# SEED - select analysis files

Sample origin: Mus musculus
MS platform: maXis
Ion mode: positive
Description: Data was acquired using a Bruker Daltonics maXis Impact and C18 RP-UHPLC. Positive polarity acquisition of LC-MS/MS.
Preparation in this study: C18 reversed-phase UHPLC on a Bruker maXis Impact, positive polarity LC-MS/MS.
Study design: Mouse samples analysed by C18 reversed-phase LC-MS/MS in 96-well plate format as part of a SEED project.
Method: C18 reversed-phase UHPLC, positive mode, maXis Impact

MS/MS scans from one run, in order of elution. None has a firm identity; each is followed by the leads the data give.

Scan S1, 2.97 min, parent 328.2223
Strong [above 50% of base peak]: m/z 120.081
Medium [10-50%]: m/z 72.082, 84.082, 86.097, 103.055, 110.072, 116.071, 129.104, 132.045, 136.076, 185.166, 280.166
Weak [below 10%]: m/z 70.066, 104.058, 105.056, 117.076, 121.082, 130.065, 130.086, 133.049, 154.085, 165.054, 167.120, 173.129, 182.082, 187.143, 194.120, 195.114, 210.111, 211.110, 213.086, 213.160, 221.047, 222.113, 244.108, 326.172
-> Ion C16H30N3O4+, likely [M+H]+ of C16H29N3O4; structure open. (p = 0.86).
Peak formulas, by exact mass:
  280.166 C14H22N3O3+ (C2H8O lost)
  213.160 C11H21N2O2+ (C5H9NO2 lost)
  213.086 C9H13N2O4+ (C7H17N lost)
  187.143 C9H19N2O2+ (C7H11NO2 lost)
  185.166 C10H21N2O+ (C6H9NO3 lost)
  182.082 C9H12NO3+ (C7H18N2O lost)
  173.129 C8H17N2O2+ (C8H13NO2 lost)
  165.054 C9H9O3+ (C7H21N3O lost)
  154.085 C8H12NO2+ (C8H18N2O2 lost)
  136.076 C8H10NO+ (C8H20N2O3 lost)
  132.045 C8H6NO+ (C8H24N2O3 lost)
  130.086 C6H12NO2+ (C10H18N2O2 lost)
  130.065 C9H8N+ (C7H22N2O4 lost)
  120.081 C8H10N+
  116.071 C5H10NO2+
  110.072 C5H8N3+
  103.055 C8H7+
  86.097 C5H12N+

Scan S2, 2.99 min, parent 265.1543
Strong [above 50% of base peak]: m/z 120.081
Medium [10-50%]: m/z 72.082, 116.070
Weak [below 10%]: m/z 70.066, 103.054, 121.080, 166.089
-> Ion C14H21N2O3+, likely [M+H]+ of C14H20N2O3; structure open. Likely class: Carboxylic acids and derivatives. This scan alone may not settle the call. (p = 0.88).
Peak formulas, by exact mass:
  120.081 C8H10N+ (C6H11NO3 lost)
  116.070 C5H10NO2+ (C9H11NO lost)
  103.054 C8H7+ (C6H14N2O3 lost)
Possible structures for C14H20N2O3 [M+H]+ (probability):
  Valylphenylalanine, CC(C)C(N)C(=O)NC(Cc1ccccc1)C(=O)O: 0.06
  Phenylalanylvaline, CC(C)C(NC(=O)C(N)Cc1ccccc1)C(=O)O: 0.06
  none of these: 0.88

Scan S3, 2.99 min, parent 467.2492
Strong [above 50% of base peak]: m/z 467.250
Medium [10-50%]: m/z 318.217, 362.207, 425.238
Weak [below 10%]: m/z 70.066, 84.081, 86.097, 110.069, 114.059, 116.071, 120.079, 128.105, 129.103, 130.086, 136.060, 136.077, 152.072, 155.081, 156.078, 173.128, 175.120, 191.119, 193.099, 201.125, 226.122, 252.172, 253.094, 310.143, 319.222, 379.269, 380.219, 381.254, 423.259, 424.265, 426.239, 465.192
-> Ion formula probably C22H35N4O7+. The call may need more than this one scan. (p = 0.57).
Peak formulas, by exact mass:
  467.250 C22H35N4O7+ precursor
  425.238 C20H33N4O6+ (C2H2O lost)
  423.259 C21H35N4O5+ (CO2 lost)
  362.207 C19H28N3O4+ (C3H7NO3 lost)
  318.217 C18H28N3O2+ (C4H7NO5 lost)
  310.143 C19H20NO3+ (C3H15N3O4 lost)
  253.094 C12H15NO5+•
  252.172 C15H24O3+•
  226.122 C15H16NO+
  173.128 C8H17N2O2+
  155.081 C7H11N2O2+
  136.060 C4H10NO4+
  130.086 C6H12NO2+
  116.071 C5H10NO2+
  86.097 C5H12N+
  84.081 C5H10N+
  70.066 C4H8N+

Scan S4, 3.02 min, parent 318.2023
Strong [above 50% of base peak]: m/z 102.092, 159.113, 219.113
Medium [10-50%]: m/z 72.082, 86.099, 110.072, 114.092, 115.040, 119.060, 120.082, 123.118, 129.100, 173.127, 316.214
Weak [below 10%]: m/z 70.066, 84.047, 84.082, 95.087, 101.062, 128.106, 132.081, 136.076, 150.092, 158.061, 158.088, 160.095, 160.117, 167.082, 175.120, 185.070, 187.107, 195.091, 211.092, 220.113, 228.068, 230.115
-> Ion C14H28N3O5+, likely [M+H]+ of C14H27N3O5; structure open. This scan alone may not settle the call. (p = 0.92).
Peak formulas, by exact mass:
  219.113 C12H15N2O2+ (C2H13NO3 lost)
  187.107 C8H15N2O3+ (C6H13NO2 lost)
  167.082 C8H11N2O2+ (C6H17NO3 lost)
  159.113 C7H15N2O2+ (C7H13NO3 lost)
  150.092 C9H12NO+ (C5H16N2O4 lost)
  136.076 C8H10NO+ (C6H18N2O4 lost)
  132.081 C9H10N+ (C5H18N2O5 lost)
  128.106 C7H14NO+ (C7H14N2O4 lost)
  120.082 C8H10N+ (C6H18N2O5 lost)
  119.060 C7H7N2+ (C7H21NO5 lost)
  115.040 C5H7O3+
  114.092 C6H12NO+
  110.072 C5H8N3+
  102.092 C5H12NO+
  70.066 C4H8N+
Possible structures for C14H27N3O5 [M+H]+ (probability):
  Ser-Val-Leu, CC(C)CC(NC(=O)C(NC(=O)C(N)CO)C(C)C)C(=O)O: 0.07
  Ser-Val-Ile, CCC(C)C(NC(=O)C(NC(=O)C(N)CO)C(C)C)C(=O)O: 0.05
  Ser-Leu-Val, CC(C)CC(NC(=O)C(N)CO)C(=O)NC(C(=O)O)C(C)C: 0.03
  none of these: 0.85

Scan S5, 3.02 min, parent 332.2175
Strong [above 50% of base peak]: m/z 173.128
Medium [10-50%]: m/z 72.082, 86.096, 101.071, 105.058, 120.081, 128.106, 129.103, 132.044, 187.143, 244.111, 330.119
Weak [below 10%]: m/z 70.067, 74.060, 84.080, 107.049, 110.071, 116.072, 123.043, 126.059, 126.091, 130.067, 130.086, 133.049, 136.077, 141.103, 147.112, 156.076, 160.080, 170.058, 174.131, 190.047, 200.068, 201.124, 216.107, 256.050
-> Ion C15H30N3O5+, likely [M+H]+ of C15H29N3O5; structure open. (p = 0.70).
Peak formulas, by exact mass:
  201.124 C9H17N2O3+ (C6H13NO2 lost)
  173.128 C8H17N2O2+ (C7H13NO3 lost)
  147.112 C6H15N2O2+ (C9H15NO3 lost)
  136.077 C8H10NO+ (C7H20N2O4 lost)
  132.044 C8H6NO+
  130.086 C6H12NO2+
  129.103 C6H13N2O+
  128.106 C7H14NO+
  126.091 C7H12NO+
  120.081 C8H10N+
  110.071 C5H8N3+
  107.049 C7H7O+
  105.058 C7H7N+•
  101.071 C4H9N2O+
  86.096 C5H12N+
  84.080 C5H10N+
  74.060 C3H8NO+
Possible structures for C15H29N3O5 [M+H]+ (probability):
  Thr-Val-Leu, CC(C)CC(NC(=O)C(NC(=O)C(N)C(C)O)C(C)C)C(=O)O: 0.12
  Thr-Val-Ile, CCC(C)C(NC(=O)C(NC(=O)C(N)C(C)O)C(C)C)C(=O)O: 0.04
  Ser-Ile-Ile, CCC(C)C(NC(=O)C(NC(=O)C(N)CO)C(C)CC)C(=O)O: 0.03
  none of these: 0.81

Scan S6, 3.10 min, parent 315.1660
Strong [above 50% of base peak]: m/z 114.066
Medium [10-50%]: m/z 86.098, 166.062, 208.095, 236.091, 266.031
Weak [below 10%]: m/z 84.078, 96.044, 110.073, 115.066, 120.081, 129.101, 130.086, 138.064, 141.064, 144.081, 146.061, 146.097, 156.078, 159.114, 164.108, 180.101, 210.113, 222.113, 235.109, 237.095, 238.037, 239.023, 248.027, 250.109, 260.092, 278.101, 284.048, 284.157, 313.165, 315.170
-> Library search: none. Tentative formulas, best first: C13H23N4O5+ (score 0.14, explains 50%). By mass alone: 130.086 C6H12NO2+, 114.066 C4H8N3O+, 96.044 C5H6NO+.

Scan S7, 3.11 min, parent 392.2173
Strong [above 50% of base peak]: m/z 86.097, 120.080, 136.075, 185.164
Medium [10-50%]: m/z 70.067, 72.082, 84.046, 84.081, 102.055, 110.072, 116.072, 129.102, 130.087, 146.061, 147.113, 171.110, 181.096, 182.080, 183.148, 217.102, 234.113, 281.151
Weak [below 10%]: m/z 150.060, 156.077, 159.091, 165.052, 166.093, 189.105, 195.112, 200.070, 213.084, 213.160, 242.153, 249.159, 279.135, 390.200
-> Ion formula probably C20H30N3O5+. The call may need more than this one scan. (p = 0.51).
Peak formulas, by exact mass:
  249.159 C14H21N2O2+ (C6H9NO3 lost)
  242.153 C16H20NO+ (C4H10N2O4 lost)
  234.113 C13H16NO3+ (C7H14N2O2 lost)
  217.102 C17H13+ (C3H17N3O5 lost)
  213.160 C11H21N2O2+ (C9H9NO3 lost)
  200.070 C12H10NO2+ (C8H20N2O3 lost)
  195.112 C10H15N2O2+ (C10H15NO3 lost)
  185.164 C10H21N2O+
  183.148 C10H19N2O+
  159.091 C10H11N2+
  156.077 C6H10N3O2+
  147.113 C6H15N2O2+
  130.087 C6H12NO2+
  129.102 C6H13N2O+
  120.080 C8H10N+
  116.072 C5H10NO2+
  110.072 C5H8N3+
  102.055 C4H8NO2+
  86.097 C5H12N+
  84.081 C5H10N+

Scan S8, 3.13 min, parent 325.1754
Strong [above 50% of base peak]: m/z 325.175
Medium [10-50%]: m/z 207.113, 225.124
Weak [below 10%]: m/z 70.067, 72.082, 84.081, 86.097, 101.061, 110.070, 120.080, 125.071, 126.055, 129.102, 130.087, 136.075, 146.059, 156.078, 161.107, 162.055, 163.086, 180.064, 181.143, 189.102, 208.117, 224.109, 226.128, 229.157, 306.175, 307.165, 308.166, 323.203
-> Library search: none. Tentative formulas, best first: C16H25N2O5+ (score 0.93, explains 56%). If right, neutral C16H24N2O5, [M+H]+. Assuming C16H25N2O5+: main product ions: 307.165 C16H23N2O4+, 225.124 C11H17N2O3+, 207.113 C11H15N2O2+, 189.102 C11H13N2O+, 163.086 C9H11N2O+, 162.055 C9H8NO2+, 161.107 C10H13N2+, 146.059 C9H8NO+, 136.075 C8H10NO+, 130.087 C6H12NO2+, 129.102 C6H13N2O+, 126.055 C6H8NO2+, 125.071 C6H9N2O+, 120.080 C8H10N+, 86.097 C5H12N+, 84.081 C5H10N+. Mass differences fit H2O to 307.165.

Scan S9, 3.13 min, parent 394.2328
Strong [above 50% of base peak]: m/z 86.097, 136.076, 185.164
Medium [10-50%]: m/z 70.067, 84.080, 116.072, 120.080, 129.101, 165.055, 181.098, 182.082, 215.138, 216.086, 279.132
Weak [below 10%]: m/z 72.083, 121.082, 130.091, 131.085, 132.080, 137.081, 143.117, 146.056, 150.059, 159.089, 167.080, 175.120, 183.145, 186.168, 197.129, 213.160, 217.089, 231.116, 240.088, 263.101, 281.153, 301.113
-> Tentatively Leu-Val-Tyr, CC(C)CC(N)C(=O)NC(C(=O)NC(Cc1ccc(O)cc1)C(=O)O)C(C)C or a related isomer (C20H31N3O5, [M+H]+). (p = 0.51).
Peak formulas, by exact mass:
  281.153 C19H21O2+ (CH11N3O3 lost)
  231.116 C18H15+ (C2H17N3O5 lost)
  216.086 C9H14NO5+ (C11H18N2 lost)
  215.138 C10H19N2O3+ (C10H13NO2 lost)
  213.160 C11H21N2O2+ (C9H11NO3 lost)
  185.164 C10H21N2O+
  182.082 C9H12NO3+
  165.055 C9H9O3+
  146.056 C4H8N3O3+
  136.076 C8H10NO+
  131.085 C10H11+
  120.080 C8H10N+
  86.097 C5H12N+
  84.080 C5H10N+

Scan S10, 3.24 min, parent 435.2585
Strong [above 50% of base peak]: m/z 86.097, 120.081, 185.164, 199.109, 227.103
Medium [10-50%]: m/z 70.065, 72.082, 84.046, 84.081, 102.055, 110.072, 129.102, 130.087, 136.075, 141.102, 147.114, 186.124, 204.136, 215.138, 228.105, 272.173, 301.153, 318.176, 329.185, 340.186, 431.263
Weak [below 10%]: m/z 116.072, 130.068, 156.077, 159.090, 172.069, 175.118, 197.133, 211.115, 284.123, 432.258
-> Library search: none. Formula: undetermined. By mass alone: 141.102 C7H13N2O+, 129.102 C6H13N2O+, 120.081 C8H10N+, 102.055 C4H8NO2+, 84.081 C5H10N+, 70.065 C4H8N+.

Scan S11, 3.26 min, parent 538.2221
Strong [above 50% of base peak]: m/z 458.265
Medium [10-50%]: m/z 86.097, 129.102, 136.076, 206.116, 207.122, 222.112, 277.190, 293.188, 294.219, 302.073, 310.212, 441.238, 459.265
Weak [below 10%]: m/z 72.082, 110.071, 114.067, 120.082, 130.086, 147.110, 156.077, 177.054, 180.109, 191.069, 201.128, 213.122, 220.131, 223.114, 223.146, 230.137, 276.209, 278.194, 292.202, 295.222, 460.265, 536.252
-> Ion C25H36N3O8S+, likely [M+H]+ of C25H35N3O8S; structure open. (p = 0.83).
Peak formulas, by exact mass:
  458.265 C25H36N3O5+ (SO3 lost)
  441.238 C25H33N2O5+ (H3NO3S lost)
  310.212 C16H28N3O3+
  302.073 C11H14N2O8+•
  294.219 C18H30O3+•
  292.202 C16H26N3O2+
  277.190 C16H25N2O2+
  222.112 C12H16NO3+
  213.122 C10H17N2O3+
  201.128 C14H17O+
  191.069 C11H11O3+
  177.054 C10H9O3+
  156.077 C6H10N3O2+
  136.076 C8H10NO+
  130.086 C6H12NO2+
  129.102 C6H13N2O+
  110.071 C5H8N3+
  86.097 C5H12N+

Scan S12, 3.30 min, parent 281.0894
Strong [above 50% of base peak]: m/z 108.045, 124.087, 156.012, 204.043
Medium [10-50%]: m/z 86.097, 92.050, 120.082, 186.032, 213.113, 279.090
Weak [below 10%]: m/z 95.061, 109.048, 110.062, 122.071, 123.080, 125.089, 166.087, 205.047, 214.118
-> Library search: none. Formula: undetermined. By mass alone: 124.087 C6H10N3+, 122.071 C6H8N3+, 95.061 C5H7N2+.

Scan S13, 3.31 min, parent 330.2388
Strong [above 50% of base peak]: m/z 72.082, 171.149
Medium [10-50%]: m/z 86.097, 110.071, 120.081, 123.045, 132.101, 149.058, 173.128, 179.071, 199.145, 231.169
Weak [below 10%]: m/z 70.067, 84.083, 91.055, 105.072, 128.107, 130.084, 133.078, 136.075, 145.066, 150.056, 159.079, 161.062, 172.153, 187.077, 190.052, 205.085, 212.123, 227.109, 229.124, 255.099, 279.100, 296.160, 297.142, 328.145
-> Ion C16H32N3O4+, likely [M+H]+ of C16H31N3O4; structure open. This scan alone may not settle the call. (p = 0.93).
Peak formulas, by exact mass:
  199.145 C10H19N2O2+ (C6H13NO2 lost)
  179.071 C10H11O3+ (C6H21N3O lost)
  173.128 C8H17N2O2+ (C8H15NO2 lost)
  171.149 C9H19N2O+ (C7H13NO3 lost)
  150.056 C8H8NO2+ (C8H24N2O2 lost)
  149.058 C7H7N3O+•
  136.075 C8H10NO+ (C8H22N2O3 lost)
  132.101 C6H14NO2+ (C10H18N2O2 lost)
  128.107 C7H14NO+
  120.081 C8H10N+
  110.071 C5H8N3+
  91.055 C7H7+
  86.097 C5H12N+
  72.082 C4H10N+
Possible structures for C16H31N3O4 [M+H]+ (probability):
  Val-Val-Ile, CCC(C)C(NC(=O)C(NC(=O)C(N)C(C)C)C(C)C)C(=O)O: 0.27
  Val-Val-Leu, CC(C)CC(NC(=O)C(NC(=O)C(N)C(C)C)C(C)C)C(=O)O: 0.08
  none of these: 0.65

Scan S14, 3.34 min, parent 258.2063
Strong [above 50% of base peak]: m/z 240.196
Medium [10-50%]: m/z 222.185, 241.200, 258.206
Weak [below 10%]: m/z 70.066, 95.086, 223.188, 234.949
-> Ion C14H28NO3+, likely [M+H]+ of C14H27NO3; structure open. This scan alone may not settle the call. (p = 0.88).
Peak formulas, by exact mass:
  258.206 C14H28NO3+ precursor
  240.196 C14H26NO2+ (H2O lost)
  222.185 C14H24NO+ (2 H2O lost)
  95.086 C7H11+ (C7H17NO3 lost)
Possible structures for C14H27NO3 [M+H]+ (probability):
  CC1NC(CCCCCCCC(=O)O)CCC1O: 0.11
  none of these: 0.89

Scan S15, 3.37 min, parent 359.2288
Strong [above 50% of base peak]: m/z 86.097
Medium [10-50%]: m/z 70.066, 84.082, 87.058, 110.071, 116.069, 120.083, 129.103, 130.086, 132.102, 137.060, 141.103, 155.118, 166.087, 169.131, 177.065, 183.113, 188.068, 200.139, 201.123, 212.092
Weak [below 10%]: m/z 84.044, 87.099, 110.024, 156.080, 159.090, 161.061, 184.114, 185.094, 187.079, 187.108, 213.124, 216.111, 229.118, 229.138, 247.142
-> Tentatively Asn-Ile-Leu, CCC(C)C(NC(=O)C(N)CC(N)=O)C(=O)NC(CC(C)C)C(=O)O or a related isomer (C16H30N4O5, [M+H]+). (p = 0.52).
Peak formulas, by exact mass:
  229.118 C10H17N2O4+ (C6H14N2O lost)
  212.092 C10H14NO4+ (C6H17N3O lost)
  201.123 C9H17N2O3+ (C7H14N2O2 lost)
  200.139 C9H18N3O2+ (C7H13NO3 lost)
  187.108 C8H15N2O3+ (C8H16N2O2 lost)
  183.113 C9H15N2O2+ (C7H16N2O3 lost)
  177.065 C9H9N2O2+ (C7H22N2O3 lost)
  155.118 C8H15N2O+
  137.060 C8H9O2+
  132.102 C6H14NO2+
  130.086 C6H12NO2+
  129.103 C6H13N2O+
  110.071 C5H8N3+
  110.024 C5H4NO2+
  86.097 C5H12N+
  84.082 C5H10N+
  84.044 C4H6NO+
